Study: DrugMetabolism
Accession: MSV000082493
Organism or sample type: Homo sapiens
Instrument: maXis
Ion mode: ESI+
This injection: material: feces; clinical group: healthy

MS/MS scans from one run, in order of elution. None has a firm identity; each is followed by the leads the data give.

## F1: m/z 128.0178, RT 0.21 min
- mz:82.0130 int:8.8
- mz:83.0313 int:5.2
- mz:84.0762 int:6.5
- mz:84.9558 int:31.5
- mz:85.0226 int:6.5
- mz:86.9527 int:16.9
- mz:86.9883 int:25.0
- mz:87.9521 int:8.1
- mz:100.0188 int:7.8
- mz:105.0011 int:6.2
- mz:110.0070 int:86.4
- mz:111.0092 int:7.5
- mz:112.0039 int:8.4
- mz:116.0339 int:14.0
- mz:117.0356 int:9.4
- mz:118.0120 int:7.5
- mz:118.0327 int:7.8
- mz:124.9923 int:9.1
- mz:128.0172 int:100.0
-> Tentatively Pyrithione, On1ccccc1=S (C5H5NOS, [M+H]+). Likely class: Pyridines and derivatives. A better scan would help confirm this. Confidence 0.60.
Fragment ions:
  86.9883 C3H3OS+ (C2H3N lost)
  110.0070 C5H4NS+ (H2O lost)
  128.0172 C5H6NOS+ precursor
Chance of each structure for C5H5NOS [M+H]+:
  Pyrithione, On1ccccc1=S 0.60
  not listed 0.40

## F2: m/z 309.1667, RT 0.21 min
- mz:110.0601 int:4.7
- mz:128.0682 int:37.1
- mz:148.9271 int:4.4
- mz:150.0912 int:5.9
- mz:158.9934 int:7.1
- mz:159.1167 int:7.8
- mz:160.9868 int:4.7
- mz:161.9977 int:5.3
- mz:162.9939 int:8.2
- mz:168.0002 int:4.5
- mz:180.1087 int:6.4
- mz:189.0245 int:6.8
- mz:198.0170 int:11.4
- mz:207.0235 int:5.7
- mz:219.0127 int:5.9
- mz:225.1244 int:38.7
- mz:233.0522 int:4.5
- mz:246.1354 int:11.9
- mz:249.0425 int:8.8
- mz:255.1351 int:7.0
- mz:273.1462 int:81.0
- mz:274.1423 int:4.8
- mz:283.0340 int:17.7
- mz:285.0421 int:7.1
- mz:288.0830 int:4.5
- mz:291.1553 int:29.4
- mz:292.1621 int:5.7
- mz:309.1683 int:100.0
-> Mass differences fit H2O to 291.1553, 2 H2O to 273.1462. By mass alone: 159.1167 C12H15+. No confident formula. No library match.

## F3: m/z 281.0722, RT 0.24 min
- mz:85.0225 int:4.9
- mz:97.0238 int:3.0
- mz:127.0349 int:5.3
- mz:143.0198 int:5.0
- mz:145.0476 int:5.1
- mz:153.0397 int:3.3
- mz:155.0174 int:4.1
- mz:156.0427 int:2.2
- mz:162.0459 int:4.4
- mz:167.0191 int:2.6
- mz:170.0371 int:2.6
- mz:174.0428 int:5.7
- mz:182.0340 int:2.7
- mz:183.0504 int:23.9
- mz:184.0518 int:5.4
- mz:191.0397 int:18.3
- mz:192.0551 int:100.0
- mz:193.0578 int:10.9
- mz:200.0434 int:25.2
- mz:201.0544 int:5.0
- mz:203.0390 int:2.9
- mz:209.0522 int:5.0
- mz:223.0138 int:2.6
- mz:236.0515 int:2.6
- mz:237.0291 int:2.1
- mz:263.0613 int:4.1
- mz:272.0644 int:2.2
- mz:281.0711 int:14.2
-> Probably not a sample metabolite as such: calcium adduct ion, CaC12H17O5+. Confidence 0.55.
